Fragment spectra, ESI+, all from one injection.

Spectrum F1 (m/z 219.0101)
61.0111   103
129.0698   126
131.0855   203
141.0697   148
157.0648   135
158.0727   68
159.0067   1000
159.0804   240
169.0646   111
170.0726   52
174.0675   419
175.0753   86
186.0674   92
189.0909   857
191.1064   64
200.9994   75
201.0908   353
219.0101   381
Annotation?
Formula: undetermined. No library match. Elutes at 0.8 min.

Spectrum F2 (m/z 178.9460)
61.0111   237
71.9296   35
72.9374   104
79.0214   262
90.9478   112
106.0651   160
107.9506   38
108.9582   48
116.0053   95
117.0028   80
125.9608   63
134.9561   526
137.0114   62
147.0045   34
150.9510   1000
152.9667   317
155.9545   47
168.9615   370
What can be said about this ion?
Reads as inorganic or metal-containing ion. (p = 0.80). Elutes at 0.5 min.

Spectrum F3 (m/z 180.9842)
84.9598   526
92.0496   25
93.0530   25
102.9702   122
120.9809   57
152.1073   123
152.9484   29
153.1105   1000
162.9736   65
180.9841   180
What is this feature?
Reads as inorganic or metal-containing ion. This scan alone may not settle the call. (p = 0.78). Elutes at 1.0 min.

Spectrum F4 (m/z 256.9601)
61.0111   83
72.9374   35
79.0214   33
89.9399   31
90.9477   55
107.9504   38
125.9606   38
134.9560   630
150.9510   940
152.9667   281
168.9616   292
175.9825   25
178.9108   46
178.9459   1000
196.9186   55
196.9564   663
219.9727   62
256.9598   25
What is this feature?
Reads as inorganic or metal-containing ion. (p = 0.80). Elutes at 0.6 min.

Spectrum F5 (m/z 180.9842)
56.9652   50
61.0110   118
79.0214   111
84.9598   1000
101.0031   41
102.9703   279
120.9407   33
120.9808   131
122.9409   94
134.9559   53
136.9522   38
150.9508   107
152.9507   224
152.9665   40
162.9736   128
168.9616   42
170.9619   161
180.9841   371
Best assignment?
Reads as inorganic or metal-containing ion. (p = 0.80). Elutes at 0.5 min.

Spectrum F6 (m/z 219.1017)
61.0111   96
129.0699   133 = C10H9+ (C3H6O3 lost)
131.0855   212 = C10H11+ (C3H4O3 lost)
141.0698   140 = C11H9+ (C2H6O3 lost)
157.0647   129 = C11H9O+ (C2H6O2 lost)
158.0728   68
159.0067   1000
159.0805   224 = C11H11O+ (C2H4O2 lost)
169.0646   97 = C12H9O+ (CH6O2 lost)
170.0724   53
174.0675   391 = C11H10O2+•
175.0754   83 = C11H11O2+ (C2H4O lost)
186.0675   100 = C12H10O2+•
189.0909   852 = C12H13O2+ (CH2O lost)
191.1067   56 = C12H15O2+ (CO lost)
200.9994   77
201.0908   317 = C13H13O2+ (H2O lost)
219.1017   685 = C13H15O3+ precursor
Annotation?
Tentative composition C13H15O3+. (p = 0.89). Elutes at 0.9 min.
Structure candidates for C13H16O4 [M+H-H2O]+, most likely first: COc1cc(C2OCC3COCC32)ccc1O: 11%; COc1cc(C23COCC2COC3)ccc1O: 6%; other: 83%

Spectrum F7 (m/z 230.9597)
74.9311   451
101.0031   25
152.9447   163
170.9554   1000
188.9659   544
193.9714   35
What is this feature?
Reads as inorganic or metal-containing ion. (p = 0.80). Elutes at 0.5 min.

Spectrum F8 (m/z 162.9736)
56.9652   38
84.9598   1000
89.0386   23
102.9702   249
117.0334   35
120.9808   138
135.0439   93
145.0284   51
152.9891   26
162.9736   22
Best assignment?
Reads as inorganic or metal-containing ion. (p = 0.80). Elutes at 0.7 min.

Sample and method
MS platform: Q Exactive
Preparation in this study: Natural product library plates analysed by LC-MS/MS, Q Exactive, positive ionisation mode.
Sample: material: natural product library plate; method: Q Exactive, positive mode
Title: NIH NPAC ACONN Natural Products - Q-Exactive - Positive
MassIVE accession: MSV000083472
